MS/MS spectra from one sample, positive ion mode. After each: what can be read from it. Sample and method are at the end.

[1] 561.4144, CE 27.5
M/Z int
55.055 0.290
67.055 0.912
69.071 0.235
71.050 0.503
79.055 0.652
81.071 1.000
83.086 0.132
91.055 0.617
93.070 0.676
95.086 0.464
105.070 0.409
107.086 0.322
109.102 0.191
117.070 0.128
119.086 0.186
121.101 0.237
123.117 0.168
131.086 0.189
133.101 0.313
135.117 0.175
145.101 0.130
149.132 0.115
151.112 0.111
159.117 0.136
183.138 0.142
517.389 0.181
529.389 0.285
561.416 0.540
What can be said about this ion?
Tentative composition C34H57O6+.
Peak assignments: 55.055: C4H7+ | 67.055: C5H7+ | 69.071: C5H9+ | 71.050: C4H7O+ | 79.055: C6H7+ | 81.071: C6H9+ | 83.086: C6H11+ | 91.055: C7H7+ | 93.070: C7H9+ | 95.086: C7H11+ | 105.070: C8H9+ | 107.086: C8H11+ | 109.102: C8H13+ | 117.070: C9H9+ | 119.086: C9H11+ | 121.101: C9H13+ | 123.117: C9H15+ | 131.086: C10H11+ | 133.101: C10H13+ | 135.117: C10H15+ | 145.101: C11H13+ | 149.132: C11H17+ | 151.112: C10H15O+ | 159.117: C12H15+ | 183.138: C11H19O2+ | 517.389: C32H53O5+ | 529.389: C33H53O5+ | 561.416: precursor

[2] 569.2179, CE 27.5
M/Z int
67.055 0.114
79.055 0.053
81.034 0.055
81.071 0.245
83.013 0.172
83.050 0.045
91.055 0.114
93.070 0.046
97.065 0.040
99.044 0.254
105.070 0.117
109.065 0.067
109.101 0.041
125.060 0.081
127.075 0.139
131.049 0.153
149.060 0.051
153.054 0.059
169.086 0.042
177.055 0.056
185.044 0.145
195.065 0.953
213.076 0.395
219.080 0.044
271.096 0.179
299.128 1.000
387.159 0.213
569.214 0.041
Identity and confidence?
Small ions: 153.054 C8H9O3+, 127.075 C7H11O2+, 125.060 C7H9O2+, 109.065 C7H9O+, 105.070 C8H9+, 99.044 C5H7O2+, 81.034 C5H5O+, 79.055 C6H7+. Candidate ion formulas, none certain: C34H33O8+ (score 0.18, explains 81%).

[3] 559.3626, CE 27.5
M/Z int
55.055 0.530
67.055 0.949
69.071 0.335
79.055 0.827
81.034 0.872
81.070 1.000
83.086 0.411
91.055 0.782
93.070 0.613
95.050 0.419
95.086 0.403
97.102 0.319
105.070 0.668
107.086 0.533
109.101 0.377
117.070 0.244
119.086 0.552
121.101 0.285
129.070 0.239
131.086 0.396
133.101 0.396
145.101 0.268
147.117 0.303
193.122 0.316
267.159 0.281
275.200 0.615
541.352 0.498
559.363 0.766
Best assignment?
Tentative composition C33H51O7+.
Peak assignments: 55.055: C4H7+ | 67.055: C5H7+ | 69.071: C5H9+ | 79.055: C6H7+ | 81.034: C5H5O+ | 81.070: C6H9+ | 83.086: C6H11+ | 91.055: C7H7+ | 93.070: C7H9+ | 95.050: C6H7O+ | 95.086: C7H11+ | 97.102: C7H13+ | 105.070: C8H9+ | 107.086: C8H11+ | 109.101: C8H13+ | 117.070: C9H9+ | 119.086: C9H11+ | 121.101: C9H13+ | 129.070: C10H9+ | 131.086: C10H11+ | 133.101: C10H13+ | 145.101: C11H13+ | 147.117: C11H15+ | 193.122: C12H17O2+ | 267.159: C15H23O4+ | 275.200: C18H27O2+ | 541.352: C33H49O6+ | 559.363: precursor

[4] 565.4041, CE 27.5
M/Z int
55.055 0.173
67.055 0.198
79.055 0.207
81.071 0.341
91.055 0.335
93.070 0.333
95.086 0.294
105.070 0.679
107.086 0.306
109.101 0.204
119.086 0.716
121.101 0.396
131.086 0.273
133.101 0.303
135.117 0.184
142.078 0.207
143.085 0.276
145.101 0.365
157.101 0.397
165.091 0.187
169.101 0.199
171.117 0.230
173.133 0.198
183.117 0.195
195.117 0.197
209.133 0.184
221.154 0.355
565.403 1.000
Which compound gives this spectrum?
[M+H]+ of C40H52O2; a weak lead is CC(C#CC1=C(C)CC(O)CC1(C)C)=CC=CC(C)=CC=CC=C(C)C=CC=C(C)C#CC1C(C)=CC(O)CC1(C)C or something close to it.
Peak assignments: 55.055: C4H7+ | 67.055: C5H7+ | 79.055: C6H7+ | 81.071: C6H9+ | 91.055: C7H7+ | 93.070: C7H9+ | 95.086: C7H11+ | 105.070: C8H9+ | 107.086: C8H11+ | 109.101: C8H13+ | 119.086: C9H11+ | 121.101: C9H13+ | 131.086: C10H11+ | 133.101: C10H13+ | 135.117: C10H15+ | 142.078: C11H10+• | 143.085: C11H11+ | 145.101: C11H13+ | 157.101: C12H13+ | 165.091: C10H13O2+ | 169.101: C13H13+ | 171.117: C13H15+ | 173.133: C13H17+ | 183.117: C14H15+ | 195.117: C15H15+ | 209.133: C16H17+ | 221.154: C14H21O2+ | 565.403: precursor
Candidates, with the chance of each: violaxanthin, CC(C=CC=C(C)C=CC12OC1(C)CC(O)CC2(C)C)=CC=CC=C(C)C=CC=C(C)C=CC12OC1(C)CC(O)CC2(C)C as [M+H-2H2O]+ 0.05 | CC(C#CC1=C(C)CC(O)CC1(C)C)=CC=CC(C)=CC=CC=C(C)C=CC=C(C)C#CC1C(C)=CC(O)CC1(C)C as [M+H]+ 0.05 | other 0.90

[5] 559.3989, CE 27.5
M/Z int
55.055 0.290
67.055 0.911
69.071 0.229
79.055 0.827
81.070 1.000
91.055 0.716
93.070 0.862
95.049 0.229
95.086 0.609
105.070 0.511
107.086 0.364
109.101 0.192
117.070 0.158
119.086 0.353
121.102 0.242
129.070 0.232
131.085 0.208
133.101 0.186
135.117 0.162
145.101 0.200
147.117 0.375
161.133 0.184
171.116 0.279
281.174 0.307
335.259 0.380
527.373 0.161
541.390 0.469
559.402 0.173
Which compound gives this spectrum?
Tentative composition C34H55O6+.
Peak assignments: 55.055: C4H7+ | 67.055: C5H7+ | 69.071: C5H9+ | 79.055: C6H7+ | 81.070: C6H9+ | 91.055: C7H7+ | 93.070: C7H9+ | 95.049: C6H7O+ | 95.086: C7H11+ | 105.070: C8H9+ | 107.086: C8H11+ | 109.101: C8H13+ | 117.070: C9H9+ | 119.086: C9H11+ | 121.102: C9H13+ | 129.070: C10H9+ | 131.085: C10H11+ | 133.101: C10H13+ | 135.117: C10H15+ | 145.101: C11H13+ | 147.117: C11H15+ | 161.133: C12H17+ | 171.116: C13H15+ | 281.174: C16H25O4+ | 335.259: C21H35O3+ | 527.373: C33H51O5+ | 541.390: C34H53O5+ | 559.402: precursor

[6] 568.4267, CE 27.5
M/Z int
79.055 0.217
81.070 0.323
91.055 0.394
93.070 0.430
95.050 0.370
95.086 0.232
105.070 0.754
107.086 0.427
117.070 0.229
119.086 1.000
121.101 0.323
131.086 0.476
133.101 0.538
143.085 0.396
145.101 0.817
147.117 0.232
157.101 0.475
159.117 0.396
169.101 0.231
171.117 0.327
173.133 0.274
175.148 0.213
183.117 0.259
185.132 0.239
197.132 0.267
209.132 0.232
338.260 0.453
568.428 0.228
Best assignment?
Small ions: 173.133 C13H17+, 171.117 C13H15+, 169.101 C13H13+, 159.117 C12H15+, 157.101 C12H13+, 147.117 C11H15+, 145.101 C11H13+, 143.085 C11H11+, 133.101 C10H13+, 131.086 C10H11+, 121.101 C9H13+, 119.086 C9H11+, 117.070 C9H9+, 107.086 C8H11+, 105.070 C8H9+, 95.086 C7H11+, 95.050 C6H7O+, 93.070 C7H9+, 91.055 C7H7+. Often a marker: 91.055 (benzyl or tropylium); isomers are possible.

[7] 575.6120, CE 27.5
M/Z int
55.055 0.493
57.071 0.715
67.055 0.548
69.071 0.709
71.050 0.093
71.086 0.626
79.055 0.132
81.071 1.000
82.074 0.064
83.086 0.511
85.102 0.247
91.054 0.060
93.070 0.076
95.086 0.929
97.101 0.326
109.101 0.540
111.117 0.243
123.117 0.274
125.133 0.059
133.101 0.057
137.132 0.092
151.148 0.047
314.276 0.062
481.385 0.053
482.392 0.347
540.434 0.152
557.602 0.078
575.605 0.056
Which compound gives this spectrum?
Tentative composition C40H79O+.
Peak assignments: 55.055: C4H7+ | 57.071: C4H9+ | 67.055: C5H7+ | 69.071: C5H9+ | 71.050: C4H7O+ | 71.086: C5H11+ | 79.055: C6H7+ | 81.071: C6H9+ | 83.086: C6H11+ | 85.102: C6H13+ | 93.070: C7H9+ | 95.086: C7H11+ | 97.101: C7H13+ | 109.101: C8H13+ | 111.117: C8H15+ | 123.117: C9H15+ | 125.133: C9H17+ | 137.132: C10H17+ | 151.148: C11H19+ | 557.602: C40H77+

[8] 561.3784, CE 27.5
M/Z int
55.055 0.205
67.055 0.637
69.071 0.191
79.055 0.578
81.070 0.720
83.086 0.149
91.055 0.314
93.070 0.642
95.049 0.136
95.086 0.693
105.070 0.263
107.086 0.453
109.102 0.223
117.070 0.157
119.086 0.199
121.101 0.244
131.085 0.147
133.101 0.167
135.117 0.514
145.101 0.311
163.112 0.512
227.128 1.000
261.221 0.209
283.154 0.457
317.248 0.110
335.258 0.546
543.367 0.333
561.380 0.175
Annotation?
Likely formula C33H52O7 ([M+H]+, ion C33H53O7+).
Peak assignments: 55.055: C4H7+ | 67.055: C5H7+ | 69.071: C5H9+ | 79.055: C6H7+ | 81.070: C6H9+ | 83.086: C6H11+ | 91.055: C7H7+ | 93.070: C7H9+ | 95.049: C6H7O+ | 95.086: C7H11+ | 105.070: C8H9+ | 107.086: C8H11+ | 109.102: C8H13+ | 117.070: C9H9+ | 119.086: C9H11+ | 121.101: C9H13+ | 131.085: C10H11+ | 133.101: C10H13+ | 135.117: C10H15+ | 145.101: C11H13+ | 163.112: C11H15O+ | 227.128: C12H19O4+ | 261.221: C18H29O+ | 283.154: C15H23O5+ | 317.248: C21H33O2+ | 335.258: C21H35O3+ | 543.367: C33H51O6+ | 561.380: precursor

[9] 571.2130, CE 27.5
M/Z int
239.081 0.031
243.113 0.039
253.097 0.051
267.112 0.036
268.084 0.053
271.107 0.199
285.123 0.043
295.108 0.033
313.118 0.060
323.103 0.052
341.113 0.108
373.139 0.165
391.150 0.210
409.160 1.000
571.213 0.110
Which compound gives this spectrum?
Mass differences fit C6H10O5 to 409.160, C6H12O6 to 391.150.

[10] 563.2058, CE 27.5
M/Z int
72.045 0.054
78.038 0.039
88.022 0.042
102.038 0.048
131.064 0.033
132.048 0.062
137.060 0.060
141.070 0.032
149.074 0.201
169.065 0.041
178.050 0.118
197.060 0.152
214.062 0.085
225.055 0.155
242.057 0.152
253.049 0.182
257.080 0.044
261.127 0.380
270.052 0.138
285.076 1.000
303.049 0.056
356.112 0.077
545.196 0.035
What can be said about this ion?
Small ions: 137.060 C8H9O2+. Candidate ion formulas, none certain: C27H35N2O9S+ (score 0.43, explains 94%).

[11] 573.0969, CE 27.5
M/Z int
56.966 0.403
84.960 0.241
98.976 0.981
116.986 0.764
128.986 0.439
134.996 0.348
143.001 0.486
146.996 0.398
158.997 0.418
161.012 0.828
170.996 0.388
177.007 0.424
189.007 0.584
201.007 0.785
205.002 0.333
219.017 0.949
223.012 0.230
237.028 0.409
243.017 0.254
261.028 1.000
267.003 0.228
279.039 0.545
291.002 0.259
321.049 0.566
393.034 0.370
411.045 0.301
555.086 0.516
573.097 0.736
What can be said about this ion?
Mass differences fit H2O to 555.086, C6H10O5 to 411.045, C6H12O6 to 393.034.

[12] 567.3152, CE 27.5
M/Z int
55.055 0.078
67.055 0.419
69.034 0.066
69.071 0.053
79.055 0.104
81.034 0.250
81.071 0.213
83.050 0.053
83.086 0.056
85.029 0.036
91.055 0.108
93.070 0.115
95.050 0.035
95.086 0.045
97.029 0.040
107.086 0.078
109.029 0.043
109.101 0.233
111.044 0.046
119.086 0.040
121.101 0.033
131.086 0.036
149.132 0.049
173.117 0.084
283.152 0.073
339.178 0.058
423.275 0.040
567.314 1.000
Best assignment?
Tentative composition C30H47O10+.
Peak assignments: 55.055: C4H7+ | 67.055: C5H7+ | 69.034: C4H5O+ | 69.071: C5H9+ | 79.055: C6H7+ | 81.034: C5H5O+ | 81.071: C6H9+ | 83.050: C5H7O+ | 83.086: C6H11+ | 85.029: C4H5O2+ | 91.055: C7H7+ | 93.070: C7H9+ | 95.050: C6H7O+ | 95.086: C7H11+ | 97.029: C5H5O2+ | 107.086: C8H11+ | 109.029: C6H5O2+ | 109.101: C8H13+ | 111.044: C6H7O2+ | 119.086: C9H11+ | 121.101: C9H13+ | 131.086: C10H11+ | 149.132: C11H17+ | 173.117: C9H17O3+ | 423.275: C24H39O6+ | 567.314: precursor

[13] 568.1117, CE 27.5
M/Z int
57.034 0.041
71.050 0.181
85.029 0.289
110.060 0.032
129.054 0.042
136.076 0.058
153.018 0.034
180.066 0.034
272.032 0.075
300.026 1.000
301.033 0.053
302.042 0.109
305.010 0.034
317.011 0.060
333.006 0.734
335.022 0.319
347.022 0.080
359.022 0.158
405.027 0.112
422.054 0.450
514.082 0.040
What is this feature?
Mass differences fit C6H10O4 to 422.054. Small ions: 136.076 C8H10NO+, 85.029 C4H5O2+. Candidate ion formulas, none certain: C24H26NO13S+ (score 0.42, explains 87%).

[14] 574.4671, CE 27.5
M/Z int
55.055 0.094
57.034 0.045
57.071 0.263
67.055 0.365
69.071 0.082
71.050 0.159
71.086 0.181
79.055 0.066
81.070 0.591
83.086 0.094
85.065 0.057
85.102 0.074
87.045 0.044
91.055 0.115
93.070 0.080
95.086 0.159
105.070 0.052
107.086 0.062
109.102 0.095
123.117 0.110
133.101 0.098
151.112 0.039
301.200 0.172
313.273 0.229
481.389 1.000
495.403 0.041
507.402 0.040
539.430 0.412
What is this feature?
Tentative composition C32H64NO7+.
Peak assignments: 55.055: C4H7+ | 57.034: C3H5O+ | 57.071: C4H9+ | 67.055: C5H7+ | 69.071: C5H9+ | 71.050: C4H7O+ | 71.086: C5H11+ | 79.055: C6H7+ | 81.070: C6H9+ | 83.086: C6H11+ | 85.065: C5H9O+ | 85.102: C6H13+ | 87.045: C4H7O2+ | 91.055: C7H7+ | 93.070: C7H9+ | 95.086: C7H11+ | 105.070: C8H9+ | 107.086: C8H11+ | 109.102: C8H13+ | 123.117: C9H15+ | 133.101: C10H13+ | 301.200: C16H29O5+ | 481.389: C29H53O5+ | 495.403: C30H55O5+ | 539.430: C32H59O6+

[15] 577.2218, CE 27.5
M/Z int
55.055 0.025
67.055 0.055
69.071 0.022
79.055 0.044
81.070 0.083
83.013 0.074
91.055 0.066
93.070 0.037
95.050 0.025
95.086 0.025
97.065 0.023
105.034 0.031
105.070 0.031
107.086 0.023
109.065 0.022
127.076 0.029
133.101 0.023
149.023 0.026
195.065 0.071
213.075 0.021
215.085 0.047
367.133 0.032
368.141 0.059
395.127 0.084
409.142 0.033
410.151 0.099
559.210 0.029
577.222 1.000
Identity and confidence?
Small ions: 133.101 C10H13+, 127.076 C7H11O2+, 109.065 C7H9O+, 107.086 C8H11+, 105.070 C8H9+, 97.065 C6H9O+, 95.086 C7H11+, 95.050 C6H7O+, 91.055 C7H7+. Often a marker: 91.055 (benzyl or tropylium); isomers are possible.

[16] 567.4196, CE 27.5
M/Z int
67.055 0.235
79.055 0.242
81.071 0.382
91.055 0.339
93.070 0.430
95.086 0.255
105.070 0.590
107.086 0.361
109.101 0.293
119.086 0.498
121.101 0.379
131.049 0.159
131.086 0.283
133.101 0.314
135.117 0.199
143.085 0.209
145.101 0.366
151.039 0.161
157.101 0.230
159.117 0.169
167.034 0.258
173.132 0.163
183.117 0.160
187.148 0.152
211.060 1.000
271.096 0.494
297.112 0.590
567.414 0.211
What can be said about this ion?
Likely formula C40H54O2 ([M+H]+, ion C40H55O2+).
Peak assignments: 67.055: C5H7+ | 79.055: C6H7+ | 81.071: C6H9+ | 91.055: C7H7+ | 93.070: C7H9+ | 95.086: C7H11+ | 105.070: C8H9+ | 107.086: C8H11+ | 109.101: C8H13+ | 119.086: C9H11+ | 121.101: C9H13+ | 131.049: C9H7O+ | 131.086: C10H11+ | 133.101: C10H13+ | 135.117: C10H15+ | 143.085: C11H11+ | 145.101: C11H13+ | 157.101: C12H13+ | 159.117: C12H15+ | 173.132: C13H17+ | 183.117: C14H15+ | 187.148: C14H19+ | 567.414: precursor

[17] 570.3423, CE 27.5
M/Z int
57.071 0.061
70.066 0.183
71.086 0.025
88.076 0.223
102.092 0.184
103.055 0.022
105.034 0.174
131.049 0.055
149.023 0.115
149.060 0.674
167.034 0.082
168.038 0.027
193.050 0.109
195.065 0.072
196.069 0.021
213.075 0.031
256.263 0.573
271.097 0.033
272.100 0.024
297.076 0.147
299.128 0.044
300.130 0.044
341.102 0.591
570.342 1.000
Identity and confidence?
Candidate ion formulas, none certain: C33H48NO7+ (score 0.79, explains 81%). If C33H48NO7+: main product ions: 341.102 C19H17O6+, 299.128 C18H19O4+, 297.076 C17H13O5+, 271.097 C16H15O4+, 256.263 C16H34NO+, 213.075 C10H13O5+, 195.065 C10H11O4+, 193.050 C10H9O4+, 167.034 C8H7O4+, 149.060 C9H9O2+, 149.023 C8H5O3+, 131.049 C9H7O+, 105.034 C7H5O+, 102.092 C5H12NO+, 88.076 C4H10NO+, 70.066 C4H8N+, 57.071 C4H9+.

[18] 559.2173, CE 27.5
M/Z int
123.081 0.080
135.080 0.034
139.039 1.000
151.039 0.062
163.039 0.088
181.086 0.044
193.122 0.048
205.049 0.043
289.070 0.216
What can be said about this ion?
Candidate ion formulas, none certain: C29H35O11+ (score 0.87, explains 89%). If C29H35O11+: main product ions: 289.070 C15H13O6+, 205.049 C11H9O4+, 193.122 C12H17O2+, 181.086 C10H13O3+, 163.039 C9H7O3+, 151.039 C8H7O3+, 139.039 C7H7O3+, 123.081 C8H11O+.

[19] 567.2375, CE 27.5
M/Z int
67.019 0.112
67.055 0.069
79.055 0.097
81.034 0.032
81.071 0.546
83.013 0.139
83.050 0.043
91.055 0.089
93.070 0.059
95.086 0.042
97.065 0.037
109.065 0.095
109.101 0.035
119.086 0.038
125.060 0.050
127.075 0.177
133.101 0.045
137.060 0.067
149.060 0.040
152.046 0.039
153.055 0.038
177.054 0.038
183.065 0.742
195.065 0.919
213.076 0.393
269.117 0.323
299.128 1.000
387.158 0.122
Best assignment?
Small ions: 127.075 C7H11O2+, 109.065 C7H9O+, 93.070 C7H9+.

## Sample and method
Study organism: Morella rubra
Mass spectrometer: Q Exactive
Dataset: Reference metabolome of Morella rubra, several tissues, redundant spectra removed
